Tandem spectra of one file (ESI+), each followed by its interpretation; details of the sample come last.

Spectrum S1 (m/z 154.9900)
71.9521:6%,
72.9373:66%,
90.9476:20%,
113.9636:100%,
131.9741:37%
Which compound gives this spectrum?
Reads as inorganic or metal-containing ion. Estimated probability 0.80. It comes off at 4.5 min.

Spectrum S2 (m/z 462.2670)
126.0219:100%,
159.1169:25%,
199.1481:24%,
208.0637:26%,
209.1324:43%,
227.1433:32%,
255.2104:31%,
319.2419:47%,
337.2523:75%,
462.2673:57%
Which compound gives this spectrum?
Ion formula probably C26H40NO4S+. Estimated probability 0.64. It comes off at 4.2 min.
Assigned peaks: 126.0219: C2H8NO3S+ | 159.1169: C12H15+ | 199.1481: C15H19+ | 208.0637: C7H14NO4S+ | 209.1324: C16H17+ | 227.1433: C16H19O+ | 255.2104: C19H27+ | 319.2419: C24H31+ (C2H9NO4S lost) | 337.2523: C24H33O+ (C2H7NO3S lost) | 462.2673: precursor

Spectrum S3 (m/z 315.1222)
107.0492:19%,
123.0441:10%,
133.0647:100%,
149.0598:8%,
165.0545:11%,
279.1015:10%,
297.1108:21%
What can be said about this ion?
[M+H]+ of C18H18O5; a weak lead is 6-Hydroxyenterolactone, O=C1OCC(Cc2cccc(O)c2)C1Cc1cc(O)ccc1O or something close to it. Estimated probability 0.52. It comes off at 3.6 min.
Assigned peaks: 107.0492: C7H7O+ | 123.0441: C7H7O2+ (C11H12O3 lost) | 133.0647: C9H9O+ (C9H10O4 lost) | 149.0598: C9H9O2+ (C9H10O3 lost) | 165.0545: C9H9O3+ (C9H10O2 lost) | 279.1015: C18H15O3+ (2 H2O lost) | 297.1108: C18H17O4+ (H2O lost)
Candidates for C18H18O5 [M+H]+, with the chance of each: 5-Hydroxyenterolactone, O=C1OCC(Cc2cccc(O)c2)C1Cc1cc(O)cc(O)c1 0.26 | 4'-Hydroxyenterolactone, O=C1OCC(Cc2ccc(O)c(O)c2)C1Cc1cccc(O)c1 0.10 | 4-Hydroxyenterolactone, O=C1OCC(Cc2cccc(O)c2)C1Cc1ccc(O)c(O)c1 0.08 | 6'-Hydroxyenterolactone, O=C1OCC(Cc2cc(O)ccc2O)C1Cc1cccc(O)c1 0.04 | 6-Hydroxyenterolactone, O=C1OCC(Cc2cccc(O)c2)C1Cc1cc(O)ccc1O 0.04 | none of these 0.48

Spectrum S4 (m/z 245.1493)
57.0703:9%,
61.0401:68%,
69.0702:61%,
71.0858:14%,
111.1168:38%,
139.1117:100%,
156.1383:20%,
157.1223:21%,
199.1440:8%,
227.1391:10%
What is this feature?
Tentatively 2-(carbamoylcarbamoyl)-2-ethyl-3-methylhexanoic acid, CCCC(C)C(CC)(C(=O)O)C(=O)NC(N)=O (C11H20N2O4, [M+H]+). Estimated probability 0.67. It comes off at 4.2 min.
Assigned peaks: 57.0703: C4H9+ (C7H12N2O4 lost) | 69.0702: C5H9+ (C6H12N2O4 lost) | 71.0858: C5H11+ (C6H10N2O4 lost) | 111.1168: C8H15+ (C3H6N2O4 lost) | 139.1117: C9H15O+ (C2H6N2O3 lost) | 156.1383: C9H18NO+ (C2H3NO3 lost) | 157.1223: C9H17O2+ (C2H4N2O2 lost) | 199.1440: C10H19N2O2+ (CH2O2 lost) | 227.1391: C11H19N2O3+ (H2O lost)
Candidates for C11H20N2O4 [M+H]+, with the chance of each: 2-(carbamoylcarbamoyl)-2-ethyl-3-methylhexanoic acid, CCCC(C)C(CC)(C(=O)O)C(=O)NC(N)=O 0.67 | none of these 0.33

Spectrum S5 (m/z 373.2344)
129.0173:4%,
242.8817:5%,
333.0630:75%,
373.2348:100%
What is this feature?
Ion formula probably C21H34NaO4+. It comes off at 3.6 min.

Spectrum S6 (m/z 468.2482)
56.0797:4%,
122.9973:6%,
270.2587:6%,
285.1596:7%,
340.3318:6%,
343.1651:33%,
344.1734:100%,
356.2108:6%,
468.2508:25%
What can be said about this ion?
Ranked ion formulas (unconfirmed): C26H34N3O5+ (69% of fragment height). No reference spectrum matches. It comes off at 3.9 min.

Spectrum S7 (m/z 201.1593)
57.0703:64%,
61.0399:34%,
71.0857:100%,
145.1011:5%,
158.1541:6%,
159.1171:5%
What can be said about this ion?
Likely formula C10H20N2O2 ([M+H]+, ion C10H21N2O2+). Estimated probability 0.89. It comes off at 4.5 min.
Assigned peaks: 57.0703: C4H9+ (C6H12N2O2 lost) | 71.0857: C5H11+ (C5H10N2O2 lost) | 158.1541: C9H20NO+ (HNCO lost)

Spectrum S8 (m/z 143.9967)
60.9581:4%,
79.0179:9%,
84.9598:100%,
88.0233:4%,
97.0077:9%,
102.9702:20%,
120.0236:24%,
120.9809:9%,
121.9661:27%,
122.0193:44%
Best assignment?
Reads as inorganic or metal-containing ion. This scan alone may not settle the call. Estimated probability 0.78. It comes off at 4.3 min.

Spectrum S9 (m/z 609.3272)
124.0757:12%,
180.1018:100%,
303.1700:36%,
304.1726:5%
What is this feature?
Likely formula C33H44N4O7 ([M+H]+, ion C33H45N4O7+). Likely class: Tetrapyrroles and derivatives. Estimated probability 0.86. It comes off at 4.2 min.
Assigned peaks: 124.0757: C7H10NO+ | 180.1018: C10H14NO2+ | 303.1700: C17H23N2O3+
Candidates for C33H44N4O7 [M+H]+, with the chance of each: CCC1=C(C)C(Cc2[nH]c(Cc3[nH]c(CC4NC(=O)C(C)=C4CCO)c(C)c3CCC(=O)O)c(CCC(=O)O)c2C)NC1=O 0.30 | CC=C1C(=O)NC(Cc2[nH]c(Cc3[nH]c(=CC4NC(=O)C(C)C4CC)c(=CO)c3CCC(=O)O)c(CCC(=O)O)c2C)C1C 0.04 | CCC1C(=O)NC(Cc2[nH]c(Cc3[nH]c(C=C4NC(=O)C(C)C4CC)c(C)c3CCC(=O)O)c(CCC(=O)O)c2C)C1=CO 0.04 | none of these 0.62

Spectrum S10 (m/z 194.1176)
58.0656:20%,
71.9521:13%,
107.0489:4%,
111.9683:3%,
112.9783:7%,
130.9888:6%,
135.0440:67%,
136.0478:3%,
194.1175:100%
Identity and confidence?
Likely formula C11H16NO2 ([M]+, ion C11H16NO2+). Estimated probability 0.81. It comes off at 3.7 min.
Assigned peaks: 58.0656: C3H8N+ (C8H8O2 lost) | 107.0489: C7H7O+ (C4H9NO lost) | 135.0440: C8H7O2+ (C3H9N lost) | 194.1175: precursor
Candidates for C11H16NO2 [M]+, with the chance of each: (4-carboxyphenyl)methyl-trimethylazanium, C[N+](C)(C)Cc1ccc(C(=O)O)cc1 0.48 | (3-carboxyphenyl)methyl-trimethylazanium, C[N+](C)(C)Cc1cccc(C(=O)O)c1 0.03 | none of these 0.49

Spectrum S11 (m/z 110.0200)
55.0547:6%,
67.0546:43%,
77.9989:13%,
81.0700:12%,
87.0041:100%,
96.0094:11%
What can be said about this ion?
Reads as magnesium adduct ion (MgC2H4N3O+). This scan alone may not settle the call. Estimated probability 0.90. It comes off at 4.4 min.

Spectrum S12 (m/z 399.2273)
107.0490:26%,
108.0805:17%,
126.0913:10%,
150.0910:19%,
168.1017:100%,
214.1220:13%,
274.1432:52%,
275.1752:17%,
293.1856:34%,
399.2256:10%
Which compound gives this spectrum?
Likely formula C23H30N2O4 ([M+H]+, ion C23H31N2O4+). Estimated probability 0.84. It comes off at 4.6 min.
Assigned peaks: 107.0490: C7H7O+ | 108.0805: C7H10N+ | 126.0913: C7H12NO+ | 150.0910: C9H12NO+ | 168.1017: C9H14NO2+ | 214.1220: C14H16NO+ (C9H15NO3 lost) | 274.1432: C16H20NO3+ (C7H11NO lost) | 275.1752: C16H23N2O2+ (C7H8O2 lost) | 293.1856: C16H25N2O3+ (C7H6O lost) | 399.2256: precursor

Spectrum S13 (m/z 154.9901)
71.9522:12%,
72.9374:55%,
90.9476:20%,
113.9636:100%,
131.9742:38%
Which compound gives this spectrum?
Reads as inorganic or metal-containing ion. Estimated probability 0.80. It comes off at 3.8 min.

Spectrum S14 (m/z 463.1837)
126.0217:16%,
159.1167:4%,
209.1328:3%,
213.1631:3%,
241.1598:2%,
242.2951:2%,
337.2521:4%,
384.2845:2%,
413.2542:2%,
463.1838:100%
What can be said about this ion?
Tentatively Diferuloyl putrescine, COc1cc(C=CC(=O)NCCCCNC(=O)C=Cc2ccc(O)c(OC)c2)ccc1O (C24H28N2O6, [M+Na]+). Likely class: Cinnamic acids and derivatives. Another ion of the same compound would help confirm this. Estimated probability 0.52. It comes off at 3.8 min.
Assigned peaks: 159.1167: C12H15+ | 209.1328: C16H17+ | 213.1631: C16H21+ | 463.1838: precursor

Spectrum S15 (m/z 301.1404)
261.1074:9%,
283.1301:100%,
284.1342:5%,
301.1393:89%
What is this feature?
Ion formula probably C16H22NaO4+. This scan alone may not settle the call. Estimated probability 0.85. It comes off at 4.1 min.
Assigned peaks: 283.1301: C16H20NaO3+ (H2O lost) | 301.1393: precursor

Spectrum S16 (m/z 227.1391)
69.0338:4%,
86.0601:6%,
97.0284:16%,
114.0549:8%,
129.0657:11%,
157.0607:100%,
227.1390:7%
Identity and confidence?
Likely pentobarbital, CCCC(C)C1(CC)C(=O)NC(=O)NC1=O (C11H18N2O3, [M+H]+). Estimated probability 0.74. It comes off at 3.9 min.
Assigned peaks: 69.0338: C4H5O+ (C7H14N2O2 lost) | 86.0601: C4H8NO+ (C7H11NO2 lost) | 97.0284: C5H5O2+ (C6H14N2O lost) | 114.0549: C5H8NO2+ (C6H11NO lost) | 129.0657: C5H9N2O2+ (C6H10O lost) | 157.0607: C6H9N2O3+ (C5H10 lost) | 227.1390: precursor
Candidates for C11H18N2O3 [M+H]+, with the chance of each: pentobarbital, CCCC(C)C1(CC)C(=O)NC(=O)NC1=O 0.74 | none of these 0.26

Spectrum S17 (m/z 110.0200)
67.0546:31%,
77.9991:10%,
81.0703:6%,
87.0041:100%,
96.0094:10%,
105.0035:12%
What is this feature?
Reads as magnesium adduct ion (MgC2H4N3O+). This scan alone may not settle the call. Estimated probability 0.90. It comes off at 4.0 min.

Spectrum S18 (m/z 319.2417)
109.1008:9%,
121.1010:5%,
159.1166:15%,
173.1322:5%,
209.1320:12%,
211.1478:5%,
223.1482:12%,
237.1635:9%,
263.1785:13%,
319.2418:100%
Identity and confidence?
Ion formula probably C24H31+. Estimated probability 0.77. It comes off at 4.5 min.
Assigned peaks: 109.1008: C8H13+ | 121.1010: C9H13+ (C15H18 lost) | 159.1166: C12H15+ (C12H16 lost) | 173.1322: C13H17+ (C11H14 lost) | 209.1320: C16H17+ (C8H14 lost) | 211.1478: C16H19+ (C8H12 lost) | 223.1482: C17H19+ (C7H12 lost) | 237.1635: C18H21+ (C6H10 lost) | 263.1785: C20H23+ (C4H8 lost) | 319.2418: precursor

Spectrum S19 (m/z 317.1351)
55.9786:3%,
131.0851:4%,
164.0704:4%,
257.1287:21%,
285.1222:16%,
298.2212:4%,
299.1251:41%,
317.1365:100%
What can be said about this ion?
Likely formula C16H22O5 ([M+Na]+, ion C16H22NaO5+). This scan alone may not settle the call. Estimated probability 0.89. It comes off at 4.2 min.
Assigned peaks: 131.0851: C10H11+ (C6H11NaO5 lost) | 299.1251: C16H20NaO4+ (H2O lost) | 317.1365: precursor

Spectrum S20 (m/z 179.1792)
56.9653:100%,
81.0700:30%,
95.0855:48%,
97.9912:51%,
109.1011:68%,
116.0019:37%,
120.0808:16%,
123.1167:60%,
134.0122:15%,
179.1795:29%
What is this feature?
Neutral losses: C4H8 to 123.1167. Low-mass fragments fit 123.1167 C9H15+, 109.1011 C8H13+, 95.0855 C7H11+, 81.0700 C6H9+. No formula scored well. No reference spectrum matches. It comes off at 4.1 min.

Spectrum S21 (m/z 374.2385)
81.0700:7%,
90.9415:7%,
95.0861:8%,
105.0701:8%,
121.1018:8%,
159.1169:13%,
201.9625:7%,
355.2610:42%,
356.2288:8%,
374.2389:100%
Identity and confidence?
Neutral losses: H2O to 356.2288. Low-mass fragments fit 159.1169 C12H15+, 105.0701 C8H9+, 95.0861 C7H11+, 81.0700 C6H9+. No formula scored well. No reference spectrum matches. It comes off at 4.4 min.

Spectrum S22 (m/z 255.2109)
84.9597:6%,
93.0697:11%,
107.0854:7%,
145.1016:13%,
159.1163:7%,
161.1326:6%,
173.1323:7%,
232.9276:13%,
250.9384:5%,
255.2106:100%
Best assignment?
Ion formula C19H27+; adduct and structure open. Estimated probability 1.00. It comes off at 3.5 min.
Assigned peaks: 93.0697: C7H9+ (C12H18 lost) | 107.0854: C8H11+ (C11H16 lost) | 145.1016: C11H13+ (C8H14 lost) | 159.1163: C12H15+ (C7H12 lost) | 161.1326: C12H17+ (C7H10 lost) | 173.1323: C13H17+ (C6H10 lost) | 255.2106: precursor
Candidates for C19H30O2 [M+H-2H2O]+, with the chance of each: CC12C=CCC1C1C(O)CC3CC(O)CCC3(C)C1CC2 0.07 | CC12C=CC3C(CCC4CC(O)CCC43C)C1CCC2O 0.05 | Cetadiol, CC12CCC3C(CC=C4CC(O)CCC43C)C1CC(O)C2 0.03 | none of these 0.85

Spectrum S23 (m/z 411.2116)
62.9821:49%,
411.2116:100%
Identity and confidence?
Ion formula probably C24H31N2O2S+. This scan alone may not settle the call. It comes off at 4.1 min.

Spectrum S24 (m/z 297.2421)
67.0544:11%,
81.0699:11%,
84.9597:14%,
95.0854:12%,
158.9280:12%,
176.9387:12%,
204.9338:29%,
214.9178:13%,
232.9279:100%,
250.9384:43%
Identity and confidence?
Reads as inorganic or metal-containing ion. Estimated probability 0.80. It comes off at 4.4 min.

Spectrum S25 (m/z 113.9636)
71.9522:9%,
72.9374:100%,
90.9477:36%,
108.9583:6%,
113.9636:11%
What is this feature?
Reads as iron adduct ion (FeC2H4NO+). Estimated probability 0.97. It comes off at 4.3 min.

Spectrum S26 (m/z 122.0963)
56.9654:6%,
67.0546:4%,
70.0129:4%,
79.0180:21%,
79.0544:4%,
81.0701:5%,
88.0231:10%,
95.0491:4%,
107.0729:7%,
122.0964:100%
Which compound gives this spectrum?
Likely formula C8H11N ([M+H]+, ion C8H12N+). It comes off at 4.1 min.

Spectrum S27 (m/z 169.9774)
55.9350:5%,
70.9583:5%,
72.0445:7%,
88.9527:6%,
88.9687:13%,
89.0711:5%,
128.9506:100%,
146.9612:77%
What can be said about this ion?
Reads as inorganic or metal-containing ion. Estimated probability 0.80. It comes off at 3.6 min.

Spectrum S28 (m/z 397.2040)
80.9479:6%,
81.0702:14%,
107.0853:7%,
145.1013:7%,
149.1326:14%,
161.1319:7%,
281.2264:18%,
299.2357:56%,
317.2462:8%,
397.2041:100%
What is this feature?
Likely formula C21H32O5S ([M+H]+, ion C21H33O5S+). Estimated probability 0.83. It comes off at 4.0 min.
Assigned peaks: 81.0702: C6H9+ | 107.0853: C8H11+ | 145.1013: C11H13+ | 149.1326: C11H17+ | 161.1319: C12H17+ | 299.2357: C21H31O+ (H2O4S lost) | 317.2462: C21H33O2+ (SO3 lost) | 397.2041: precursor
Candidates for C21H32O5S [M+H]+, with the chance of each: CC(=O)C1=CCC2C3CCC4CC(OS(=O)(=O)O)CCC4(C)C3CCC12C (in silico) 0.09 | CC(=O)C1CCC2C3CC=C4CCCC(OS(=O)(=O)O)C4(C)C3CCC12C 0.03 | none of these 0.88

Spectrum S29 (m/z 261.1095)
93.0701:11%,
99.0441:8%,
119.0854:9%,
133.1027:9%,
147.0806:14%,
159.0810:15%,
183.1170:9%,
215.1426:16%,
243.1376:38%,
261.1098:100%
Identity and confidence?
Ion formula probably C13H18NaO4+. This scan alone may not settle the call. It comes off at 4.4 min.

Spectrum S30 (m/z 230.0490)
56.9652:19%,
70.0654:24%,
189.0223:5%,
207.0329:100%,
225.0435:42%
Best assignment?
Reads as siloxane background ion. Estimated probability 0.95. It comes off at 3.7 min.

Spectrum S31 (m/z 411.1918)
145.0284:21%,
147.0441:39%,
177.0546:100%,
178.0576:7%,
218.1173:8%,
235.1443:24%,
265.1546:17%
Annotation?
Likely COc1cc(C=CC(=O)NCCCCNC(=O)C=Cc2ccc(O)cc2)ccc1O (C23H26N2O5, [M+H]+). Likely class: Cinnamic acids and derivatives. Estimated probability 0.73. It comes off at 3.7 min.
Assigned peaks: 145.0284: C9H5O2+ | 147.0441: C9H7O2+ coumaroyl acylium | 177.0546: C10H9O3+ feruloyl acylium | 218.1173: C13H16NO2+ (C10H11NO3 lost) | 235.1443: C13H19N2O2+ (C10H8O3 lost) | 265.1546: C14H21N2O3+ (C9H6O2 lost)
Candidates for C23H26N2O5 [M+H]+, with the chance of each: COc1cc(C=CC(=O)NCCCCNC(=O)C=Cc2ccc(O)cc2)ccc1O 0.73 | Coumaroyl feruloylputrescine, COc1cc(C=CC(=O)N(CCCCN)C(=O)C=Cc2ccc(O)cc2)ccc1O 0.04 | none of these 0.23

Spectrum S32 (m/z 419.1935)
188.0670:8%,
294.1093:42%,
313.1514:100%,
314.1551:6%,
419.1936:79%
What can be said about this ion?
Ion formula probably C23H28N2NaO4+. Estimated probability 0.64. It comes off at 4.5 min.
Assigned peaks: 294.1093: C16H17NNaO3+ (C7H11NO lost) | 313.1514: C16H22N2NaO3+ (C7H6O lost) | 419.1936: precursor

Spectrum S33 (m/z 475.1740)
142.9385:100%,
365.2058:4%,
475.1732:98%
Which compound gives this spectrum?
Ion formula probably C23H36ClO4S2+. Estimated probability 0.72. It comes off at 4.0 min.
Assigned peaks: 142.9385: C2H4ClOS2+ | 365.2058: C22H34ClS+ (CH2O4S lost) | 475.1732: precursor

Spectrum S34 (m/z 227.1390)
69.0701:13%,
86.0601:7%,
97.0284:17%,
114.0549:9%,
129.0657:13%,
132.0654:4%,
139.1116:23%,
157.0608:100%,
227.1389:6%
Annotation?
Likely pentobarbital, CCCC(C)C1(CC)C(=O)NC(=O)NC1=O (C11H18N2O3, [M+H]+). Estimated probability 0.83. It comes off at 4.3 min.
Assigned peaks: 69.0701: C5H9+ (C6H10N2O3 lost) | 86.0601: C4H8NO+ (C7H11NO2 lost) | 97.0284: C5H5O2+ (C6H14N2O lost) | 114.0549: C5H8NO2+ (C6H11NO lost) | 129.0657: C5H9N2O2+ (C6H10O lost) | 132.0654: C5H10NO3+ (C6H9N lost) | 139.1116: C9H15O+ (C2H4N2O2 lost) | 157.0608: C6H9N2O3+ (C5H10 lost) | 227.1389: precursor
Candidates for C11H18N2O3 [M+H]+, with the chance of each: pentobarbital, CCCC(C)C1(CC)C(=O)NC(=O)NC1=O 0.83 | 5-ethyl-5-pentan-3-yl-1,3-diazinane-2,4,6-trione, CCC(CC)C1(CC)C(=O)NC(=O)NC1=O 0.04 | Amobarbital, CCC1(CCC(C)C)C(=O)N=C(O)NC1=O 0.03 | none of these 0.10

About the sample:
Organism: Rattus
Instrument: Q Exactive
Preparation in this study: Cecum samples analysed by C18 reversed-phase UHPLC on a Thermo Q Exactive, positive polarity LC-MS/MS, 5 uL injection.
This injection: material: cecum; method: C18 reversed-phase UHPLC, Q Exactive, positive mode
Data set: SEED - Rat Cecum
